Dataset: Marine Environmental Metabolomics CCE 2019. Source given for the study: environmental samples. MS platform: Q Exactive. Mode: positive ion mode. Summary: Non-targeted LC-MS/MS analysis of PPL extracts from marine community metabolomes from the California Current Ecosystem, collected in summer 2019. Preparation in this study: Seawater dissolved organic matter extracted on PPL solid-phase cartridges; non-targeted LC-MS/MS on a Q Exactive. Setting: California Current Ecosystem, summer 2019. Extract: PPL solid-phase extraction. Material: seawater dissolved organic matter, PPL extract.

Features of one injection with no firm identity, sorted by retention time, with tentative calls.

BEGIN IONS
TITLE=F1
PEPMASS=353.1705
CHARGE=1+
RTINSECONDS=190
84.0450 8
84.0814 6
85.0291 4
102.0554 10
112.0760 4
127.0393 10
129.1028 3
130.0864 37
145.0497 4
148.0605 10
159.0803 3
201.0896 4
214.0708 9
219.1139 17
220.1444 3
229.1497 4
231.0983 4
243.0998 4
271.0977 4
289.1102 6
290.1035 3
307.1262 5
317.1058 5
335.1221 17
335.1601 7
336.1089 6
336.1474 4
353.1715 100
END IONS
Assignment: Low-mass fragments fit 130.0864 C6H12NO2+, 127.0393 C6H7O3+, 102.0554 C4H8NO2+.

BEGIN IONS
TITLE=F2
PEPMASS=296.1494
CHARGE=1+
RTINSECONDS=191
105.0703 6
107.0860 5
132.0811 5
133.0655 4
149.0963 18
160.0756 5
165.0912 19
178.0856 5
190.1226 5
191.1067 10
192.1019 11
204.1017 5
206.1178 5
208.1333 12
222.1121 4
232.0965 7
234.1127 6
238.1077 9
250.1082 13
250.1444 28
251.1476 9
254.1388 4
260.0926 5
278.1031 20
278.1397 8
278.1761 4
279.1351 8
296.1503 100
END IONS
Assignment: Main product ions: 250.1444 C14H20NO3+, 165.0912 C10H13O2+, 149.0963 C10H13O+. C15H22NO5+; most likely C15H21NO5 as [M+H]+. No structure assigned. Estimated probability 0.88.

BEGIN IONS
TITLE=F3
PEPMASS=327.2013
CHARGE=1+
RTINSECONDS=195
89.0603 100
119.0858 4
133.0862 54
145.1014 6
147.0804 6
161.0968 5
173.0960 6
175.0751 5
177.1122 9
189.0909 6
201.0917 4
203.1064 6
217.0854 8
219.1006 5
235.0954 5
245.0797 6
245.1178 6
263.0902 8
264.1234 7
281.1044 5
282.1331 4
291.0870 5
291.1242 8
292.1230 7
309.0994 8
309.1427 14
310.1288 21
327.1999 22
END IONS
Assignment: [M+H]+ of C14H30O8; a weak lead is heptaethylene glycol, OCCOCCOCCOCCOCCOCCOCCO or something close to it. Estimated probability 0.69.
Structure candidates for C14H30O8 [M+H]+, most likely first: heptaethylene glycol, OCCOCCOCCOCCOCCOCCOCCO 14%; none of these 86%

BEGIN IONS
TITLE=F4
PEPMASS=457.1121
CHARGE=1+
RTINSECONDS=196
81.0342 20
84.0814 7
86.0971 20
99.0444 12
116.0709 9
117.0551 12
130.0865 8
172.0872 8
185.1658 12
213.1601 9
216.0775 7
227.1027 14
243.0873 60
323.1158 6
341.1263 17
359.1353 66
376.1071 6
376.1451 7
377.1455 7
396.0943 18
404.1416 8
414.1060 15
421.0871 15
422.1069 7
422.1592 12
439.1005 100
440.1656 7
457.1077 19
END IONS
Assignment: [M+H]+ of C17H21N4O9P, probably flavin mononucleotide, Cc1cc2nc3c(O)nc(=O)nc-3n(CC(O)C(O)C(O)COP(=O)(O)O)c2cc1C. Likely class: Pteridines and derivatives. Estimated probability 0.84.
Structure candidates for C17H21N4O9P [M+H]+, most likely first: flavin mononucleotide, Cc1cc2nc3c(O)nc(=O)nc-3n(CC(O)C(O)C(O)COP(=O)(O)O)c2cc1C 84%; Cc1cc2nc3c(=O)[nH]c(=O)nc-3n(CC(O)C(OP(=O)(O)O)C(O)CO)c2cc1C 3%; none of these 13%

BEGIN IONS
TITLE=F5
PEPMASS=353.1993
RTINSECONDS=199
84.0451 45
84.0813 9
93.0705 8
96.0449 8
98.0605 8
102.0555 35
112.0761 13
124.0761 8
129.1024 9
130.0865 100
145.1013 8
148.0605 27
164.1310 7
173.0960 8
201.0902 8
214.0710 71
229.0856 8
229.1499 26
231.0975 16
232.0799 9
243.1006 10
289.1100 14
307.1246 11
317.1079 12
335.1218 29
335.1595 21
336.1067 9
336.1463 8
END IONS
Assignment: Low-mass fragments fit 130.0865 C6H12NO2+, 102.0555 C4H8NO2+, 84.0451 C4H6NO+. Possible markers: 84.0451 (glutamate or glutamine fragment).

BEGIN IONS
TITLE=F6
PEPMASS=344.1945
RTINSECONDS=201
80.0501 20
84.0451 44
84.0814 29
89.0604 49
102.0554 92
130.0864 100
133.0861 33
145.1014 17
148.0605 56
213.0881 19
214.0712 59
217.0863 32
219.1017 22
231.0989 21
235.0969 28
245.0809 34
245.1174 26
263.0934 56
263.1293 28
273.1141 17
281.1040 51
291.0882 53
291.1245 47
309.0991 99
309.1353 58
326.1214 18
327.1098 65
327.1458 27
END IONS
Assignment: Low-mass fragments fit 130.0864 C6H12NO2+, 102.0554 C4H8NO2+, 89.0604 C4H9O2+. Possible markers: 89.0604 (polyethylene glycol unit).

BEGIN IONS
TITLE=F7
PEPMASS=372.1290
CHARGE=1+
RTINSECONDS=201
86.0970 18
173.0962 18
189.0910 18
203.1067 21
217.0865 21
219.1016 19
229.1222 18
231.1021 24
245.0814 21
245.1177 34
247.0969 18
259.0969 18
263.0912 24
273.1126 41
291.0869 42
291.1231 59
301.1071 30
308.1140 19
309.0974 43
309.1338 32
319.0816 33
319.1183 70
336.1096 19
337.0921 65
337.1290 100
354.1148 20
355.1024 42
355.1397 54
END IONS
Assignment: Composition C16H22NO9+; not identified further. Estimated probability 1.00.

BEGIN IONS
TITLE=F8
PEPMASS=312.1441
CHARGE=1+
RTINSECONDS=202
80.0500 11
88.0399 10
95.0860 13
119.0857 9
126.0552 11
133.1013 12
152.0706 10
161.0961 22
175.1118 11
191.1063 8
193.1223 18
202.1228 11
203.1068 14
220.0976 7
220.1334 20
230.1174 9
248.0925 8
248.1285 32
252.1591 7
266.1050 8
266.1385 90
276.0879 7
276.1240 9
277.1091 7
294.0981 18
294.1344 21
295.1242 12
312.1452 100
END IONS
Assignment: C15H22NO6+; most likely C15H21NO6 as [M+H]+. No structure assigned. Estimated probability 1.00.
Structure candidates for C15H21NO6 [M+H]+, most likely first: Domoic acid, CC(=CC=CC(C)C(=O)O)C1CNC(C(=O)O)C1CC(=O)O 11%; none of these 89%

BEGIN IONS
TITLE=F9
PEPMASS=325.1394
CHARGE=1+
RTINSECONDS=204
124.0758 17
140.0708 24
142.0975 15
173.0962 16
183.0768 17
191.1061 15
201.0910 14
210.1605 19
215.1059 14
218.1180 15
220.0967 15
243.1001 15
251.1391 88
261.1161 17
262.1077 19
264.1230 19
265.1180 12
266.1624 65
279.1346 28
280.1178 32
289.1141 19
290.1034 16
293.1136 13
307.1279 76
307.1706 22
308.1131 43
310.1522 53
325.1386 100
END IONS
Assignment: Ion formula probably C15H21N2O6+. Estimated probability 0.84.

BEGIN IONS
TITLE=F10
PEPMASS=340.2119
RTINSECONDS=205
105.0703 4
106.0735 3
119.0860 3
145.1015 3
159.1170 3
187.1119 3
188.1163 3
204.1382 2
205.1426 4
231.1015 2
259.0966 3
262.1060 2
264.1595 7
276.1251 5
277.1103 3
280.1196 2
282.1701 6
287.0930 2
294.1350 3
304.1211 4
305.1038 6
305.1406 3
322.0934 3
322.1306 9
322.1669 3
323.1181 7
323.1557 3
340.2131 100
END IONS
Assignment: Low-mass fragments fit 159.1170 C12H15+, 119.0860 C9H11+, 105.0703 C8H9+.

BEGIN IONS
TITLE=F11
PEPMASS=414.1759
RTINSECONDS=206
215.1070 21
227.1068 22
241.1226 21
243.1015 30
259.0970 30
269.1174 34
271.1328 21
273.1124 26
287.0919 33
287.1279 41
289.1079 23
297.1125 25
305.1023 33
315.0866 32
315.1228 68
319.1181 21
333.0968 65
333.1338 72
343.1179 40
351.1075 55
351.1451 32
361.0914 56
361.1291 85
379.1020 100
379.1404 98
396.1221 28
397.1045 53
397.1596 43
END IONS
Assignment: C19H28NO9+; most likely C19H24O9 as [M+NH4]+. No structure assigned. Estimated probability 0.97.

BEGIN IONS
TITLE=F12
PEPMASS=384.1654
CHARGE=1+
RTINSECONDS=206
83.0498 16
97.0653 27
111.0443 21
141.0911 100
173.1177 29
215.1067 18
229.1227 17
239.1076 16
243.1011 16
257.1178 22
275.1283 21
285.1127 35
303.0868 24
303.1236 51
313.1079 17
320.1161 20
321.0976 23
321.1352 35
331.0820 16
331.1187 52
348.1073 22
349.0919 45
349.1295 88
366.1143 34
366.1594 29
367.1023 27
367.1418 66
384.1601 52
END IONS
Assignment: Precursor loses H2O + NH3 to 349.1295. Low-mass fragments fit 173.1177 C9H17O3+, 141.0911 C8H13O2+, 97.0653 C6H9O+.

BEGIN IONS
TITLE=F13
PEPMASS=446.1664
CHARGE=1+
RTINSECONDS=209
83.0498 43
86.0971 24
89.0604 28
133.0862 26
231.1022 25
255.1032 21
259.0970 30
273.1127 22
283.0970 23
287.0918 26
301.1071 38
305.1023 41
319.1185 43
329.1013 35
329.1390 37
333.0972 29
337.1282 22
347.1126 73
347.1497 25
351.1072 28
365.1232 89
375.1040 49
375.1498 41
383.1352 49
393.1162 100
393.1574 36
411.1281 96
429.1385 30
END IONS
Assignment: Main product ions: 383.1352 C18H23O9+, 347.1126 C18H19O7+. Composition C19H28NO11+; not identified further.

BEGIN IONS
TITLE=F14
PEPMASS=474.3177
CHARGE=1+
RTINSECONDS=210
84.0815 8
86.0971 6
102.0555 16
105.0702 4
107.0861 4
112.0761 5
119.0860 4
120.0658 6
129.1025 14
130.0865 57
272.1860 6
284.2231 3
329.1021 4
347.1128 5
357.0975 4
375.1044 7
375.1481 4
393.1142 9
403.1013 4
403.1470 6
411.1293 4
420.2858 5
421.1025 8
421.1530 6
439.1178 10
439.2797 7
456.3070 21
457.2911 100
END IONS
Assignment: Fragment formulas: 457.2911 C23H41N2O7+, 456.3070 C23H42N3O6+, 130.0865 C6H12NO2+, 129.1025 C6H13N2O+, 102.0555 C4H8NO2+, 84.0815 C5H10N+. Ion formula probably C23H44N3O7+. Estimated probability 0.72.

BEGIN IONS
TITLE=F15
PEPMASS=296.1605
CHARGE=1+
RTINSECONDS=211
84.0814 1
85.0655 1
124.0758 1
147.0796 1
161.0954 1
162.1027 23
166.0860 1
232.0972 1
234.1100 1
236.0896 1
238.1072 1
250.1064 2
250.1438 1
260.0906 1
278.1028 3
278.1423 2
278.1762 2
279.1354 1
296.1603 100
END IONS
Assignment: Ion formula probably C14H22N3O4+. This ion alone may not settle the call. Estimated probability 0.75.
